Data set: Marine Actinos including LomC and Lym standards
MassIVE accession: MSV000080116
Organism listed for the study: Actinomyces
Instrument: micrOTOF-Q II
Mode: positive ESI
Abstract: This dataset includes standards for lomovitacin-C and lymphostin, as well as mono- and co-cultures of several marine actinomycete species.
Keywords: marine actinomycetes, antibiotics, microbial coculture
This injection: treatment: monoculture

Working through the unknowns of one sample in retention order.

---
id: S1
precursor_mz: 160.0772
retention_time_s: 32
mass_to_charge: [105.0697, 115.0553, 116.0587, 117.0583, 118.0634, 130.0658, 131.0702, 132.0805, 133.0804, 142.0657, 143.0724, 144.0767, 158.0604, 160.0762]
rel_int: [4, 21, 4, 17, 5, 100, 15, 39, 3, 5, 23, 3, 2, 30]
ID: [M+H]+ of C10H9NO; best candidate, uncertain: quinolin-4-ylmethanol, OCc1ccnc2ccccc12. Likely class: Quinolines and derivatives. Confidence 0.60.
Assigned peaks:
115.0553 C9H7+ (loss of CH3NO)
130.0658 C9H8N+ (loss of CH2O)
132.0805 C9H10N+ (loss of CO)
142.0657 C10H8N+ (loss of H2O)
160.0762 precursor
Possible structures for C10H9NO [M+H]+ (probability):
quinolin-4-ylmethanol, OCc1ccnc2ccccc12 (0.60)
not listed (0.40)

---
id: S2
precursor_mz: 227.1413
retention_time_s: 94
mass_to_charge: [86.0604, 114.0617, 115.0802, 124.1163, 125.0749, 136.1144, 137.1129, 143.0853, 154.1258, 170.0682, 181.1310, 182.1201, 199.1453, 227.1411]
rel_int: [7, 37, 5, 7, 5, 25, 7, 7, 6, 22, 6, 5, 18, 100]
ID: Best ion formula, uncertain: C11H19N2O3+. This scan alone may not settle the call.

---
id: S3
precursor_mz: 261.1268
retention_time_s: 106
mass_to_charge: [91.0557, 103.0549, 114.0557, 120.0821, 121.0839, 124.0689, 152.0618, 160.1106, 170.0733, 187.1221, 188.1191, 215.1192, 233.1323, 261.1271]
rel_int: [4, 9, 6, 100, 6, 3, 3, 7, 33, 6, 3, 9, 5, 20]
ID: [M+H]+ of C14H16N2O3; best candidate, uncertain: cyclo(Phe-4-Hyp), O=C1C(Cc2ccccc2)N=C(O)C2CC(O)CN12. Likely class: Carboxylic acids and derivatives. Confidence 0.53.
Assigned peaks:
91.0557 C7H7+
103.0549 C8H7+
114.0557 C5H8NO2+
120.0821 C8H10N+
160.1106 C11H14N+
187.1221 C12H15N2+ (loss of C2H2O3)
215.1192 C13H15N2O+ (loss of CH2O2)
Possible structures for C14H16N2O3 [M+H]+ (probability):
cyclo(Phe-4-Hyp), O=C1C(Cc2ccccc2)N=C(O)C2CC(O)CN12 (0.53)
cyclo(-L-Phe-D-6-Hyp), O=C1C(Cc2ccccc2)N=C(O)C2(O)CCCN12 (0.12)
3S-hydroxylcyclo(S-Pro-S-Phe), O=C1NC(Cc2ccccc2)C(=O)N2C(O)CCC12 (0.07)
O=C1NC(Cc2ccccc2)C(=O)N2CCC(O)C12 (0.04)
not listed (0.24)

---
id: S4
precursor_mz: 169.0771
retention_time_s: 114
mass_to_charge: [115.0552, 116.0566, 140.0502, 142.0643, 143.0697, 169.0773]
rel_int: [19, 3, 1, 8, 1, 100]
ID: [M+H]+ of C11H8N2; best candidate, uncertain: Norharman, c1ccc2c(c1)[nH]c1cnccc12. Confidence 0.53.
Assigned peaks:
115.0552 C9H7+ (loss of C2H2N2)
140.0502 C10H6N+ (loss of CH3N)
142.0643 C10H8N+ (loss of HCN)
169.0773 precursor
Possible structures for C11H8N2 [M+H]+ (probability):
Norharman, c1ccc2c(c1)[nH]c1cnccc12 (0.53)
5-Carboline, c1ccc2c(c1)[nH]c1ccncc12 (0.04)
not listed (0.43)

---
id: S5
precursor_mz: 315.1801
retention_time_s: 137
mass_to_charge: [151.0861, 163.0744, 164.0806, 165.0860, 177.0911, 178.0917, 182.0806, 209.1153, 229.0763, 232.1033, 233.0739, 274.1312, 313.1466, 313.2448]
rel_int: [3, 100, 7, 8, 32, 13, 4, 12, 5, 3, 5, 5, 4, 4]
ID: Best ion formula, uncertain: C12H23N6O4+. Another ion of the same compound would help confirm this. Confidence 0.89.
Assigned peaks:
209.1153 C8H13N6O+

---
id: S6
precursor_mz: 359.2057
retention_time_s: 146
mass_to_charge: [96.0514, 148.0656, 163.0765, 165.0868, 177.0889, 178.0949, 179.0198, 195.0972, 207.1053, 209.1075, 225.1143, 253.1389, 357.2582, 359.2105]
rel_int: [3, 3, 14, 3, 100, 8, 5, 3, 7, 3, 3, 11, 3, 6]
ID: [M+H-H2O]+ of C14H28N6O6; a weak lead is COCN(CO)c1nc(N(COC)COC)nc(N(COC)COC)n1 or something close to it. This scan alone may not settle the call. Confidence 0.69.
Assigned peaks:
163.0765 C10H11O2+
Possible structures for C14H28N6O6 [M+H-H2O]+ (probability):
COCN(CO)c1nc(N(COC)COC)nc(N(COC)COC)n1 (0.27)
not listed (0.73)

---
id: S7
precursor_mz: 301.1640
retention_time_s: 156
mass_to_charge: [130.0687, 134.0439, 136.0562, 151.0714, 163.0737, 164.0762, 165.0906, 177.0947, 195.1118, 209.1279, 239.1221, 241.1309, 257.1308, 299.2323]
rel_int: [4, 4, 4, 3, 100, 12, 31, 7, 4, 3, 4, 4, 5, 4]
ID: Likely formula C11H20N6O4 ([M+H]+, ion C11H21N6O4+). This scan alone may not settle the call. Confidence 0.78.
Possible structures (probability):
COCNc1nc(N(CO)COC)nc(N(CO)COC)n1 as [M+H-H2O]+ (0.13)
COCNc1nc(NC(C)=O)nc(N(COC)COC)n1 as [M+H]+ (0.05)
COCN(CO)c1nc(NCO)nc(N(COC)COC)n1 as [M+H-H2O]+ (0.05)
COCNc1nc(N(C)COC)nc(N(C=O)COC)n1 as [M+H]+ (0.03)
not listed (0.74)

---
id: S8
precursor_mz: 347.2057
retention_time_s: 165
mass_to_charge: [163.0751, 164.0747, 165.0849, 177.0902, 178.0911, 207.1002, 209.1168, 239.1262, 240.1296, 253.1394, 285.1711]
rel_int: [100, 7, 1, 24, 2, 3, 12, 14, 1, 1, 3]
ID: [M+H]+ of C13H26N6O5; best candidate, uncertain: COCNc1nc(N(COC)COC)nc(N(COC)COC)n1. Likely class: Triazines. Confidence 0.69.
Possible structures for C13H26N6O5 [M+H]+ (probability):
COCNc1nc(N(COC)COC)nc(N(COC)COC)n1 (0.69)
not listed (0.31)

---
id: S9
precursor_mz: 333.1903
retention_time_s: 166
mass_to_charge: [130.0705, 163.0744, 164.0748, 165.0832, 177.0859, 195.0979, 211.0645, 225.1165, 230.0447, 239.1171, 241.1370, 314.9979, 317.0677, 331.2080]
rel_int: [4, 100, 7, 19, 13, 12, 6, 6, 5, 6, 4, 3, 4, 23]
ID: Likely formula C12H24N6O5 ([M+H]+, ion C12H25N6O5+). This scan alone may not settle the call. Confidence 0.91.
Assigned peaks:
195.0979 C6H15N2O5+
Possible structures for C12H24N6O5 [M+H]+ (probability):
COCN(COC)c1nc(NCO)nc(N(COC)COC)n1 (0.42)
COCNc1nc(N(CO)COC)nc(N(COC)COC)n1 (0.27)
not listed (0.31)

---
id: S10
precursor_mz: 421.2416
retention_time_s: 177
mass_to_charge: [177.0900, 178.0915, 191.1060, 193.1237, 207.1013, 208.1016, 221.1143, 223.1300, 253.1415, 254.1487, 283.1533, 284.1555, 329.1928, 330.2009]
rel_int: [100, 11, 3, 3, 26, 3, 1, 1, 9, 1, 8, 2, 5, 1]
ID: Likely COCOCN(COC)c1nc(N(COC)COC)nc(N(COC)COC)n1 (C16H32N6O7, [M+H]+). Confidence 0.75.
Assigned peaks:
329.1928 C13H25N6O4+ (loss of C3H8O3)
Possible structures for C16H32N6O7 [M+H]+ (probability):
COCOCN(COC)c1nc(N(COC)COC)nc(N(COC)COC)n1 (0.75)
not listed (0.25)

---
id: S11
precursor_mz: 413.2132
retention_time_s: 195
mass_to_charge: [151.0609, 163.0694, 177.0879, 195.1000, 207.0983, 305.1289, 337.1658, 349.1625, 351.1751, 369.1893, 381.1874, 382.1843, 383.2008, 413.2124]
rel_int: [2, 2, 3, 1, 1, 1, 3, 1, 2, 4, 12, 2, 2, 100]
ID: Likely Hexa(methoxymethyl)melamine, COCN(COC)c1nc(N(COC)COC)nc(N(COC)COC)n1 (C15H30N6O6, [M+Na]+). Confidence 0.78.
Assigned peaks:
381.1874 C14H26N6NaO5+ (loss of CH4O)
383.2008 C14H28N6NaO5+ (loss of CH2O)
413.2124 precursor
Possible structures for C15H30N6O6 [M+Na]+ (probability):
Hexa(methoxymethyl)melamine, COCN(COC)c1nc(N(COC)COC)nc(N(COC)COC)n1 (0.78)
not listed (0.22)

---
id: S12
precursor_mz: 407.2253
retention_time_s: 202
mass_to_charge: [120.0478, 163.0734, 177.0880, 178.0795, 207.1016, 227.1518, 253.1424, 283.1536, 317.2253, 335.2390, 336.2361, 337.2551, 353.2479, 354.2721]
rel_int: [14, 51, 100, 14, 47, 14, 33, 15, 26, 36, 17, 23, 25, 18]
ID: Best ion formula, uncertain: C15H31N6O7+. This scan alone may not settle the call. Confidence 0.72.
Assigned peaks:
227.1518 C10H19N4O2+
335.2390 C13H31N6O4+ (loss of C2O3)
Possible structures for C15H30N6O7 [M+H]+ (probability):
COCOCN(COC)c1nc(N(CO)COC)nc(N(COC)COC)n1 (0.31)
not listed (0.69)

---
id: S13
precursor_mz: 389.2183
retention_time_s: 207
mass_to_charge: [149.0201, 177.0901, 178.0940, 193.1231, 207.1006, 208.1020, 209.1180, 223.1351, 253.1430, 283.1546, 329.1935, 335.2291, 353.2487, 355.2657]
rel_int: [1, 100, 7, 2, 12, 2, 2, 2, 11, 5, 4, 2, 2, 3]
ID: Likely formula C15H28N6O6 ([M+H]+, ion C15H29N6O6+). Confidence 0.86.
Assigned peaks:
283.1546 C11H19N6O3+
Possible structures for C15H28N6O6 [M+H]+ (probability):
COCN(COC)c1nc(N(COC)COC)nc(N2COC(C)OC2)n1 (0.10)
COCN(COC)c1nc(N(COC)COC)nc(N(COC)C(C)=O)n1 (in silico) (0.03)
not listed (0.87)

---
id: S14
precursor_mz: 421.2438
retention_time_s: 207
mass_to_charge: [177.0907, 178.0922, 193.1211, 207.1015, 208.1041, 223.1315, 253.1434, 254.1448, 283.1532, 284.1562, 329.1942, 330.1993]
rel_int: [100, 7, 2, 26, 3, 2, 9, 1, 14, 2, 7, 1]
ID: Likely COCOCN(COC)c1nc(N(COC)COC)nc(N(COC)COC)n1 (C16H32N6O7, [M+H]+). Likely class: Organonitrogen compounds. Confidence 0.75.
Assigned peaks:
329.1942 C13H25N6O4+ (loss of C3H8O3)
Possible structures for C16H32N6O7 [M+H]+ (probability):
COCOCN(COC)c1nc(N(COC)COC)nc(N(COC)COC)n1 (0.75)
not listed (0.25)

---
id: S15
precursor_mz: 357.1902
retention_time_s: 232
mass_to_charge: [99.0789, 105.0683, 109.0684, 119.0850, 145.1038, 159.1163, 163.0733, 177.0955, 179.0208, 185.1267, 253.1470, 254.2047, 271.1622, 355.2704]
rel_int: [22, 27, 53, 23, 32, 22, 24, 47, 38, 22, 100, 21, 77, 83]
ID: Unassigned.
